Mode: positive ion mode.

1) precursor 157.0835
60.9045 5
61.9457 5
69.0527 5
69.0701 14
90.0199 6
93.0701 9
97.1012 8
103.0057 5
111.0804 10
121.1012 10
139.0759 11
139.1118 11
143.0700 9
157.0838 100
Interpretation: Tentative composition C6H14NaO3+. This scan alone may not settle the call. It comes off at 28.1 min.

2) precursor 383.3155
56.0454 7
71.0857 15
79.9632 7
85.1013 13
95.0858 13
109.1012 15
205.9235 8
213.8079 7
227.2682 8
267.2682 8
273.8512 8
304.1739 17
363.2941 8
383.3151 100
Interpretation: Tentative composition C23H43O4+. It comes off at 28.2 min.

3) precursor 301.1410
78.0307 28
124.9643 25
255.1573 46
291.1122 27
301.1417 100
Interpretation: Ion formula C16H22NaO4+; adduct and structure open. Another ion of the same compound would help confirm this. It comes off at 28.8 min.

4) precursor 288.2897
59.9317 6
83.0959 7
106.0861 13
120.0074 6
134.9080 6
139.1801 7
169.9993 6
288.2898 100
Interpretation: Ion formula C17H38NO2+; adduct and structure open. It comes off at 28.8 min.

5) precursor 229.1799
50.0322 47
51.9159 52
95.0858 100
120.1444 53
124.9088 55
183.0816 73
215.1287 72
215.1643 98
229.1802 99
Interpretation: Ion C13H25O3+, likely [M+H]+ of C13H24O3; structure open. It comes off at 29.1 min.

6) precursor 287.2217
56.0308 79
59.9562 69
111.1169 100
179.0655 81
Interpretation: Ion C16H31O4+, likely [M+H]+ of C16H30O4; structure open. It comes off at 29.4 min.

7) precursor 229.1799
108.0446 40
109.1013 51 C8H13+
118.9885 35
141.8200 34
179.1064 39
215.1646 100 C12H23O3+ loss of CH2
Interpretation: Ion C13H25O3+, likely [M+H]+ of C13H24O3; structure open. This scan alone may not settle the call. (p = 0.74). It comes off at 29.5 min.
Possible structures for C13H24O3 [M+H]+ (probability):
CC1CCC(C(C)C)C2(C1)OCC(CO)O2 (0.18)
not listed (0.82)

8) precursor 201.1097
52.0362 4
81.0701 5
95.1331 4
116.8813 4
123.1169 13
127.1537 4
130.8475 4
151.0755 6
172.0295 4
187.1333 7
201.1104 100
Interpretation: Tentative composition C8H18NaO4+. The call may need more than this one scan. It comes off at 29.5 min.

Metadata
Listed for the study as a whole: Synechococcus, environmental samples
Mass spectrometer: Q Exactive HF
Study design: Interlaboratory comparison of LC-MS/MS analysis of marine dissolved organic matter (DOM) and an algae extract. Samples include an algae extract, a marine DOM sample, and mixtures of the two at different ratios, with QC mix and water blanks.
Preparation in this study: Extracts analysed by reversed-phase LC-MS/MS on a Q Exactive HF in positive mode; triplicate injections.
This injection: material: marine dissolved organic matter; method: positive mode LC-MS/MS, Q Exactive HF
Study: DOM Interlab-LCMS 2021 - Lab24
